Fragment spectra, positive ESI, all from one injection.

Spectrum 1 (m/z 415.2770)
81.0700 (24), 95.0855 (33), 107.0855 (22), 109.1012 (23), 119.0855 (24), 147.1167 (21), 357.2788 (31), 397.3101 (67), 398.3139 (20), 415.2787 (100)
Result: Fragments with one fitting formula: 147.1167 C11H15+, 119.0855 C9H11+, 109.1012 C8H13+, 107.0855 C8H11+, 95.0855 C7H11+, 81.0700 C6H9+. RT 5.0 min.

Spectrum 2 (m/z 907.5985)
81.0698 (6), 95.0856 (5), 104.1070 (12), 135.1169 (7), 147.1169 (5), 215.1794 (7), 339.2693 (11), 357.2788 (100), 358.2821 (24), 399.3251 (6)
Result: Fragments with one fitting formula: 147.1169 C11H15+, 135.1169 C10H15+, 104.1070 C5H14NO+, 95.0856 C7H11+, 81.0698 C6H9+. RT 5.0 min.

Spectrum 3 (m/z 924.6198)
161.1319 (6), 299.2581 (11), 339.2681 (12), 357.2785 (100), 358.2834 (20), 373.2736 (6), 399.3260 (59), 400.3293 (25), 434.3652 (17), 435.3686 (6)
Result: Fragments with one fitting formula: 161.1319 C12H17+. RT 5.0 min.

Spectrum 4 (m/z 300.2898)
81.0700 (25, C6H9+), 93.0698 (19, C7H9+), 95.0855 (30, C7H11+), 109.1011 (23, C8H13+ loss of C10H25NO2), 133.1010 (20, C10H13+ loss of C8H25NO2), 135.1168 (26, C10H15+ loss of C8H23NO2), 211.1480 (21), 253.1948 (53), 282.2784 (100, C18H36NO+ loss of H2O), 283.2821 (23)
Result: C18H38NO2+; most likely C18H37NO2 as [M+H]+. No structure assigned. RT 5.0 min.

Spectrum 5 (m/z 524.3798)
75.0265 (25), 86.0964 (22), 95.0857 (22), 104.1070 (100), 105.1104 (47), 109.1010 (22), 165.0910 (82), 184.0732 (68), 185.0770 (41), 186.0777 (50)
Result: Fragments with one fitting formula: 109.1010 C8H13+, 104.1070 C5H14NO+, 95.0857 C7H11+, 86.0964 C5H12N+. Commonly read as 104.1070 (choline), though other structures fit. RT 5.0 min.

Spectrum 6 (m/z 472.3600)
57.0712 (16), 81.0710 (21), 85.0295 (56), 95.0855 (30, C7H11+), 109.1012 (19, C8H13+), 165.0911 (19, C10H13O2+), 177.0546 (22, C10H9O3+), 299.2574 (100, C18H35O3+ loss of C8H15NO3), 300.2607 (28), 472.3604 (35, precursor)
Result: Ion formula probably C26H50NO6+. RT 5.1 min.

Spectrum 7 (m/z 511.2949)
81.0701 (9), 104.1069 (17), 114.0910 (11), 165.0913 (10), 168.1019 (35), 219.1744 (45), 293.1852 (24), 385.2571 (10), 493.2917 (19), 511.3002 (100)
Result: Fragments with one fitting formula: 104.1069 C5H14NO+, 81.0701 C6H9+. Commonly read as 104.1069 (choline), though other structures fit. Tentative formulas, best first: C33H39N2O3+ (score 0.13, explains 85%); C25H43N4O5S+ (score 0.11, explains 90%). RT 5.1 min.

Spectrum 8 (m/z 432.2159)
81.0700 (41, C6H9+), 95.0857 (45, C7H11+), 107.0853 (26, C8H11+), 109.1012 (29, C8H13+), 121.1013 (26, C9H13+), 140.0683 (40, C5H11NNaO2+), 165.0910 (100, C10H13O2+), 166.0944 (23), 191.1066 (55, C12H15O2+), 432.2145 (79, precursor)
Result: Ion formula probably C25H31NNaO4+. This ion alone may not settle the call. RT 5.1 min.

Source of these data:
Source: Mus musculus
Instrument: Q Exactive
Study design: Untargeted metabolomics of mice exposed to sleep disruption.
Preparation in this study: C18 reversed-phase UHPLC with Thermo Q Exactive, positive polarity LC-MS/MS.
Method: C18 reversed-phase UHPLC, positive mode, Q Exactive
Strain: C57BL/6N
Treatment: sleep disruption (group not specified)
Dataset: ONR MouseStudy
MassIVE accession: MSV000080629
